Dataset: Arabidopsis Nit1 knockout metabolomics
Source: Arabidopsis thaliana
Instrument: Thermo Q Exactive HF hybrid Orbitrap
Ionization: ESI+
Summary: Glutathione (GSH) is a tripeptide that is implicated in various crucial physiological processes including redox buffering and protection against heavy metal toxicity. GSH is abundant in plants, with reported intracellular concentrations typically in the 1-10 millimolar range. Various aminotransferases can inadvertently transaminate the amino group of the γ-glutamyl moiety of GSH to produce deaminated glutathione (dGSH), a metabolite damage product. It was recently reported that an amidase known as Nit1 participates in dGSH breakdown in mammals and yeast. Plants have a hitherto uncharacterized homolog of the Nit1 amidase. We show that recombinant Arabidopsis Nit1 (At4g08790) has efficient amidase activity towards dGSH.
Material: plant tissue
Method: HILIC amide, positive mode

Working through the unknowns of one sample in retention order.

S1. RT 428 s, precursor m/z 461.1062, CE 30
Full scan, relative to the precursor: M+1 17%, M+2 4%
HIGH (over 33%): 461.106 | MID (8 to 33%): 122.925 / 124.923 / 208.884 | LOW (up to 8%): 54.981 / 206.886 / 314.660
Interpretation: Composition C17H26KO12+; not identified further. Another ion of the same compound would help confirm this.

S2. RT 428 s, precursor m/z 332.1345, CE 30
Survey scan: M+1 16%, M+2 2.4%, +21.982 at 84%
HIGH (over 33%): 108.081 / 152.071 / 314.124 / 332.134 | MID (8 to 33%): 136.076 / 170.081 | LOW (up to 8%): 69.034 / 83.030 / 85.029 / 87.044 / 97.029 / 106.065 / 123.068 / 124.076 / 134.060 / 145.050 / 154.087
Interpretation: Losses from the precursor: H2O to 314.124, C6H10O5 to 170.081, C6H12O6 to 152.071. [M+H]+ of C14H21NO8; a weak lead is Pyridoxine + O-Hex, Cc1ncc(COC2OC(CO)C(O)C(O)C2O)c(CO)c1O or something close to it.
Candidates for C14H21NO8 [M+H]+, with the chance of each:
  Pyridoxine + O-Hex, Cc1ncc(COC2OC(CO)C(O)C(O)C2O)c(CO)c1O: 24%
  Cc1ncc(COCC2OC(O)C(O)C(O)C2O)c(CO)c1O: 6%
  Cc1ncc(COC2(CO)OC(CO)C(O)C2O)c(CO)c1O: 4%
  something else: 66%

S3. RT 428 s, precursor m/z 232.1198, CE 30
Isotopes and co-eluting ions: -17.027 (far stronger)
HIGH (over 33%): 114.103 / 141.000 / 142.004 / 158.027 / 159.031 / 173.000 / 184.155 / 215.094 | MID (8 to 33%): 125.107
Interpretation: Losses from the precursor: NH3 to 215.094. Low-mass fragments fit 114.103 C5H12N3+. Formula: undetermined. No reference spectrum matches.
